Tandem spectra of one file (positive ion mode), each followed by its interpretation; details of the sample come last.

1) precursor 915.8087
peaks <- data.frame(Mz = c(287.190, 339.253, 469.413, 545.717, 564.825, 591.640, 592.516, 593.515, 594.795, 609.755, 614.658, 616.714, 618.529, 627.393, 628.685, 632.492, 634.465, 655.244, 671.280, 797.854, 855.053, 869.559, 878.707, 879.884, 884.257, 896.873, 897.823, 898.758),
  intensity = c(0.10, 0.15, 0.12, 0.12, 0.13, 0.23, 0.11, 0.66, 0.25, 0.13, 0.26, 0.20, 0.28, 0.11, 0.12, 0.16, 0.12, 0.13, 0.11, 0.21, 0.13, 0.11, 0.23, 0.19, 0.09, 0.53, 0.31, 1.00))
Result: Ion formula probably C57H107N2O6+. This ion alone may not settle the call. Retention 27.6 min.

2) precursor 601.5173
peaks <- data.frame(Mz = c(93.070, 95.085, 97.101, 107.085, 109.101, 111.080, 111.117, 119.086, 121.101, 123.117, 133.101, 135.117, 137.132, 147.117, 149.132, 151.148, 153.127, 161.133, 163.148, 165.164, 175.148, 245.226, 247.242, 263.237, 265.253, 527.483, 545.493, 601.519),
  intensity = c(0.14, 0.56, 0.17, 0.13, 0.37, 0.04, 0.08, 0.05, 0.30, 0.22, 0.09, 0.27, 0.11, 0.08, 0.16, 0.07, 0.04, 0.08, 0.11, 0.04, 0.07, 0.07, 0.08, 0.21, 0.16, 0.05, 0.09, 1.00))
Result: Ion formula probably C39H69O4+. Confidence 0.85. Retention 27.6 min.
Annotated peaks: 93.070 C7H9+; 95.085 C7H11+; 97.101 C7H13+; 107.085 C8H11+; 109.101 C8H13+; 111.080 C7H11O+; 111.117 C8H15+; 119.086 C9H11+; 121.101 C9H13+; 123.117 C9H15+; 133.101 C10H13+; 135.117 C10H15+; 137.132 C10H17+; 147.117 C11H15+; 149.132 C11H17+; 151.148 C11H19+; 153.127 C10H17O+; 161.133 C12H17+; 163.148 C12H19+; 165.164 C12H21+; 175.148 C13H19+; 245.226 C18H29+; 247.242 C18H31+; 263.237 C18H31O+; 265.253 C18H33O+; 527.483 C36H63O2+; 545.493 C36H65O3+; 601.519 C39H69O4+ precursor

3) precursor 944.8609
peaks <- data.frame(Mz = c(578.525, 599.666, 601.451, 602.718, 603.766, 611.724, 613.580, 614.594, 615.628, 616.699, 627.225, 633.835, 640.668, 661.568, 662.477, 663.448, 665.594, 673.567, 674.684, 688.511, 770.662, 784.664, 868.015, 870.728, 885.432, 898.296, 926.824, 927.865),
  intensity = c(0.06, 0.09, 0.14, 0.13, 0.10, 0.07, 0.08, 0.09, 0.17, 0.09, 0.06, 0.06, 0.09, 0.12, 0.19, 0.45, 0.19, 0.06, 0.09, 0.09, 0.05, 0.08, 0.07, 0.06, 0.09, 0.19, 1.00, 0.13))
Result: Ion formula probably C60H114NO6+. Retention 27.7 min.

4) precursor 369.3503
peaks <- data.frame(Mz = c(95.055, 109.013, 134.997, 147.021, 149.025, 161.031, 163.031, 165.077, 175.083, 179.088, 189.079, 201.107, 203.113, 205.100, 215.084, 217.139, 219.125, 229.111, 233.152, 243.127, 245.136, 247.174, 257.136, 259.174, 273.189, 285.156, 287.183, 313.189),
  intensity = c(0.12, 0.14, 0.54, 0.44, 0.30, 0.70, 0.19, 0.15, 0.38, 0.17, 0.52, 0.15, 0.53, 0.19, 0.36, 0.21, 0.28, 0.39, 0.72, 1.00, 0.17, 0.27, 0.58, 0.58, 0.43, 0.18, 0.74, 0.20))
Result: The ion is C27H45+. This scan alone may not settle the call. Some main peaks are unassigned, so the spectrum may be mixed. Retention 27.7 min.

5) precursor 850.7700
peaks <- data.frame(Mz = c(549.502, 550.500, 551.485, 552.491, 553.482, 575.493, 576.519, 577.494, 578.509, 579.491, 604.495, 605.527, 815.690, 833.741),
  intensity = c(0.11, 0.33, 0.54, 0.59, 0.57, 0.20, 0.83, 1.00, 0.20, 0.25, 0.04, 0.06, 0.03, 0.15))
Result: Ion formula probably C53H102NO6+. The selected precursor is its M+2 isotope peak. Retention 27.7 min.

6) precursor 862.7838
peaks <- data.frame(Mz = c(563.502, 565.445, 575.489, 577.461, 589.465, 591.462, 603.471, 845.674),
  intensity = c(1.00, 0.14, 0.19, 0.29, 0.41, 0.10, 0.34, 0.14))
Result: Ion formula probably C54H104NO6+. Retention 27.8 min.
Annotated peaks: 563.502 C36H67O4+; 565.445 C34H61O6+; 575.489 C36H65NO4+•

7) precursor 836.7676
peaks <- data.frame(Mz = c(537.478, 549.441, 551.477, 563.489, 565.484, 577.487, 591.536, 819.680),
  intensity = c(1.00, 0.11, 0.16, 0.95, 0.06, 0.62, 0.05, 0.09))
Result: The ion is C52H102NO6+. This scan alone may not settle the call. Retention 27.8 min.

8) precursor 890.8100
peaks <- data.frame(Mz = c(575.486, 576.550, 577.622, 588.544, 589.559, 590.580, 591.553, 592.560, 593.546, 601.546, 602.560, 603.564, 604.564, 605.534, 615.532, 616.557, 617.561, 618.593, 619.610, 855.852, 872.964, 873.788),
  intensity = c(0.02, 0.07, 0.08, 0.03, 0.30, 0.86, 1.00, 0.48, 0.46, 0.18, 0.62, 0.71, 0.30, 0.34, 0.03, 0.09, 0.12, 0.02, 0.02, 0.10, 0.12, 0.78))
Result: Ion formula probably C56H106NO6+. The selected precursor is its M+2 isotope peak. Retention 27.9 min.

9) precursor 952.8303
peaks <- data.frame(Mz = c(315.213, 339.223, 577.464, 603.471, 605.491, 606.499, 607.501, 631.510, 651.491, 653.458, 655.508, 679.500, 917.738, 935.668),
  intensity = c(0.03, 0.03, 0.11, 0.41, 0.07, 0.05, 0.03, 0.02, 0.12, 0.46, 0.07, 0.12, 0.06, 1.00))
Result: The ion is C61H110NO6+. This scan alone may not settle the call. Some main peaks are unassigned, so the spectrum may be mixed. Retention 27.9 min.

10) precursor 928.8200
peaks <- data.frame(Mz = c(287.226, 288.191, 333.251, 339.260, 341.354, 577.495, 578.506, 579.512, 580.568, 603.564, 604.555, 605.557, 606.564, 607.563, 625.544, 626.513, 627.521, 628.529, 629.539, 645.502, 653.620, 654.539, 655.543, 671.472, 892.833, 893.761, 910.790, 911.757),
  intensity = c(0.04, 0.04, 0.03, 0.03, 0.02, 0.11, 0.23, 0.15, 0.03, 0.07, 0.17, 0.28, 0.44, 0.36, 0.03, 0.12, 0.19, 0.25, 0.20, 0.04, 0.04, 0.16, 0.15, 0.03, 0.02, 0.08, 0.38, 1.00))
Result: The ion is C59H108NO6+. Likely class: Glycerolipids. The selected precursor is its M+2 isotope peak. Confidence 0.90. Retention 27.9 min.

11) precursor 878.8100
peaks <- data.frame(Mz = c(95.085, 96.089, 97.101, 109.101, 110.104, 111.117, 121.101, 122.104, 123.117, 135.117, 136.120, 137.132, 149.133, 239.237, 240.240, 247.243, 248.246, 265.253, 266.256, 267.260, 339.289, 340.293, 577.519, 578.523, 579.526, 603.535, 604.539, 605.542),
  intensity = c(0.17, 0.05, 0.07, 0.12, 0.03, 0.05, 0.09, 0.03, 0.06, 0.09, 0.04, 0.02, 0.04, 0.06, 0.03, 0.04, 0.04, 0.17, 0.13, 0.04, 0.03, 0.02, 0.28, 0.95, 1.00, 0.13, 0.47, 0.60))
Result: Ion formula probably C55H106NO6+. The selected precursor is its M+2 isotope peak. Retention 28.0 min.

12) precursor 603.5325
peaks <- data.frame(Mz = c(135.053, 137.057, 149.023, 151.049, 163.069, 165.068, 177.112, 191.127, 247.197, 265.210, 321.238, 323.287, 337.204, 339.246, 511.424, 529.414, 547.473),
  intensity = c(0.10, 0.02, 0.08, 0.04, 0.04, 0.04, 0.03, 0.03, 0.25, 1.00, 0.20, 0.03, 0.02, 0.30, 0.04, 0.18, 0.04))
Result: The ion is C39H71O4+. This scan alone may not settle the call. Some main peaks are unassigned, so the spectrum may be mixed. Retention 28.1 min.

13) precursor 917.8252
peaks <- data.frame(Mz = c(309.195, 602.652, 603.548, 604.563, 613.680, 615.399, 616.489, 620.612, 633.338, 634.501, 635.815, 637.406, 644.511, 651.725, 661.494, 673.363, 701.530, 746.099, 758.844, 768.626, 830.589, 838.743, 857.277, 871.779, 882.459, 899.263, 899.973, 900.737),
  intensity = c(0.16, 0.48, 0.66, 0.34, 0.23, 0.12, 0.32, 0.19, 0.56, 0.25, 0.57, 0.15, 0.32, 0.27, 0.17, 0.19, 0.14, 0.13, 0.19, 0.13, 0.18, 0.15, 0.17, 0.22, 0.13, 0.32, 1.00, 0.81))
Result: Ion formula probably C57H109N2O6+. This scan alone may not settle the call. Retention 28.1 min.

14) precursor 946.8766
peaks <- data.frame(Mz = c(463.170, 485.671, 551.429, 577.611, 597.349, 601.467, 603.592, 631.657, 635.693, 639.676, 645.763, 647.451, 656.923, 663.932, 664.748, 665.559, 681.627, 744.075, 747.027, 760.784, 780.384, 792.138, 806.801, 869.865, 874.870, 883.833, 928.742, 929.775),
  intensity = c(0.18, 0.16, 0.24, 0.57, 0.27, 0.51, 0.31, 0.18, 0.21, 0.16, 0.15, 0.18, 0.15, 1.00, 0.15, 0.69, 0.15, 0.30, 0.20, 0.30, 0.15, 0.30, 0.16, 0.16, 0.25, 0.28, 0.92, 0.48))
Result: Ion formula probably C60H116NO6+. Retention 28.1 min.

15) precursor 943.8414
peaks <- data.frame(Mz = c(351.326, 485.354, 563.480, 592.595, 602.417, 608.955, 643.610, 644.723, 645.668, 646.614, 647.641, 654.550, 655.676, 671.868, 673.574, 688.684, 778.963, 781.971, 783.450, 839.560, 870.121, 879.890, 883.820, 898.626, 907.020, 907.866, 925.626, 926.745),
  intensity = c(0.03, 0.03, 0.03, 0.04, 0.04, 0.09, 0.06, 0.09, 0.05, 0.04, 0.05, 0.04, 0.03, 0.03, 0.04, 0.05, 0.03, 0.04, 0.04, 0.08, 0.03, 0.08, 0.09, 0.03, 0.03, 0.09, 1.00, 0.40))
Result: Ion formula probably C59H111N2O6+. This ion alone may not settle the call. Some main peaks are unassigned, so the spectrum may be mixed. Retention 28.1 min.

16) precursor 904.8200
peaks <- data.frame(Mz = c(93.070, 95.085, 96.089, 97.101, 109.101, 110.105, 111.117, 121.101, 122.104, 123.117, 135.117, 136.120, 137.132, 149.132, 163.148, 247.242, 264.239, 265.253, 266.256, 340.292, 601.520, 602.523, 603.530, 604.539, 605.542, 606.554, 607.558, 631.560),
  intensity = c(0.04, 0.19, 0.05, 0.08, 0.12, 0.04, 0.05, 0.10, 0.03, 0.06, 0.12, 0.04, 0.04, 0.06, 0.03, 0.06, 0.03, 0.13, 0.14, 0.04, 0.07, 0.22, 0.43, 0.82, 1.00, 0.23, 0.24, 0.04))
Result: Ion formula probably C57H108NO6+. The selected precursor is its M+2 isotope peak. Retention 28.2 min.

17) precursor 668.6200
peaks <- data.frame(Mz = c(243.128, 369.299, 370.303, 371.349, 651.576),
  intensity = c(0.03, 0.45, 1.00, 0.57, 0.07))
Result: Ion formula probably C41H82NO5+. This scan alone may not settle the call. Retention 28.3 min.

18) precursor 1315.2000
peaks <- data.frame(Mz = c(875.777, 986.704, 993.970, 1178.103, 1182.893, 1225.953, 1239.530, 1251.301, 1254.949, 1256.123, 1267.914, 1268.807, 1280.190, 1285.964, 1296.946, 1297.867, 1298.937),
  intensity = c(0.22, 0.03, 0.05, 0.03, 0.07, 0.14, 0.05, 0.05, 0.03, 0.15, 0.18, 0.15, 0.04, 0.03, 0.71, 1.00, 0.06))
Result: Ion formula probably C90H156NO4+. This ion alone may not settle the call. Some main peaks are unassigned, so the spectrum may be mixed. Retention 28.3 min.

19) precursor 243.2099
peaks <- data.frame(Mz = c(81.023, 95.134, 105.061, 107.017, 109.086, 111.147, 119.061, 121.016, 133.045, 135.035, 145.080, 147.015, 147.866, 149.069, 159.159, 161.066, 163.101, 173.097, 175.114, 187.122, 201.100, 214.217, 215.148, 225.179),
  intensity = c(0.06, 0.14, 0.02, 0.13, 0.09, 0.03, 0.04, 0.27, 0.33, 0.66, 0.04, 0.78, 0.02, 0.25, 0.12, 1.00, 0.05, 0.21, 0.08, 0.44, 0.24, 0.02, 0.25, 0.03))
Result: The ion is C18H27+. This scan alone may not settle the call. Some main peaks are unassigned, so the spectrum may be mixed. Retention 28.3 min.

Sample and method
Species: Homo sapiens
Instrument: LTQ Velos ETD
Sample: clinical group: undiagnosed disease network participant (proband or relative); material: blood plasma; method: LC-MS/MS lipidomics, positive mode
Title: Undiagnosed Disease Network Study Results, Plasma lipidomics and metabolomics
